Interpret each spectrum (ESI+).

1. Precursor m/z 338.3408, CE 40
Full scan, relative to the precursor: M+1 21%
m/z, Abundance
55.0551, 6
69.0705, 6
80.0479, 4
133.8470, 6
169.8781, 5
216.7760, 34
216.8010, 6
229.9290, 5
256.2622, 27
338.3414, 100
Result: Ion formula C22H44NO+; adduct and structure open. A better scan would help confirm this. tR 152 s.

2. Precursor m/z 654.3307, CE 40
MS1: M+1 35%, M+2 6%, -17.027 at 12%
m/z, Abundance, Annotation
57.0704, 7, C4H9+
83.0497, 10, C5H7O+
133.8455, 5, 
157.0820, 5, 
279.2596, 5, 
393.0852, 5, 
525.1760, 23, 
581.2413, 45, 
637.1895, 5, 
637.3058, 100, C33H51O8P2+
Result: Tentatively CC(C)(C)c1ccc(OP2(=O)OCC3(CO2)COP(=O)(Oc2ccc(C(C)(C)C)cc2C(C)(C)C)OC3)c(C(C)(C)C)c1 (C33H50O8P2, [M+NH4]+). A better scan would help confirm this. Estimated probability 0.58. tR 154 s.
Candidates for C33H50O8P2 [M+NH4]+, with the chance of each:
CC(C)(C)c1ccc(OP2(=O)OCC3(CO2)COP(=O)(Oc2ccc(C(C)(C)C)cc2C(C)(C)C)OC3)c(C(C)(C)C)c1, p=0.58
none of these, p=0.42

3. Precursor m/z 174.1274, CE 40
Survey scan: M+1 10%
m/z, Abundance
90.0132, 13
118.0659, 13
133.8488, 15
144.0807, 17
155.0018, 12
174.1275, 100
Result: Likely formula C12H15N ([M+H]+, ion C12H16N+). tR 154 s.

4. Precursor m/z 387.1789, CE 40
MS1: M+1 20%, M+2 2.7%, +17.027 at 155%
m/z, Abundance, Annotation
79.0549, 8, C6H7+
95.0495, 3, 
103.0545, 3, 
105.0702, 100, C8H9+
121.0646, 4, 
214.1591, 6, 
216.8962, 4, 
216.9227, 5, 
331.1313, 4, 
387.1842, 7, C22H27O6+ (precursor)
Result: Likely formula C22H26O6 ([M+H]+, ion C22H27O6+). Estimated probability 0.88. tR 167 s.
Candidates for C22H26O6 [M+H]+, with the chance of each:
Cc1ccc(C2OC3COC(c4ccc(C)cc4)OC3C(C(O)CO)O2)cc1, p=0.51
Cc1ccc(C2OCC(C3OC(c4ccc(C)cc4)OC3C(O)CO)O2)cc1, p=0.05
Cc1ccc(C2OCC(C(O)C(O)C3COC(c4ccc(C)cc4)O3)O2)cc1, p=0.04
none of these, p=0.40

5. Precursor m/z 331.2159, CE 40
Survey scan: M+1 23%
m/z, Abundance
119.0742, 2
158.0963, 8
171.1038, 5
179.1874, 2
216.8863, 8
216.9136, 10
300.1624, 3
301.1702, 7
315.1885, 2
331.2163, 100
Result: Ion formula probably C23H27N2+. tR 167 s.

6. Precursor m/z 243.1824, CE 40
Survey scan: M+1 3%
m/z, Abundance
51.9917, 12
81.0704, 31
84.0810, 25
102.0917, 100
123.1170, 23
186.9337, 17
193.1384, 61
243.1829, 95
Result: Unknown. tR 173 s.

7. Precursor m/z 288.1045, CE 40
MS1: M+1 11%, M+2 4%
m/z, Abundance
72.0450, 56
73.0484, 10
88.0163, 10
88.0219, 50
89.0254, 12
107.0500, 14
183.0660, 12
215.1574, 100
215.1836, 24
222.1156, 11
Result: Ion formula probably C16H18NO2S+. A better scan would help confirm this. Much of the strong signal is not assigned to this ion. tR 179 s.

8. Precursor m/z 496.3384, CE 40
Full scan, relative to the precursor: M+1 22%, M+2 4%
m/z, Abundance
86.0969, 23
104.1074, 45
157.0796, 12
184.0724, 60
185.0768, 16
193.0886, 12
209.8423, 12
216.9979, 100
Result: Ion formula C24H51NO7P+; adduct and structure open. tR 181 s.

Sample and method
MS platform: Thermo Q Exactive Orbitrap
Material: DMEM with 10% fetal bovine serum
Run type: medium control
Run details: group: +DON; chromatography: HILIC; SeQuant ZIC-pHILIC 5um polymer, 150x2.1mm
Title: Identifying a tryptophan derivative in hydrogen peroxide-treated cell culture medium
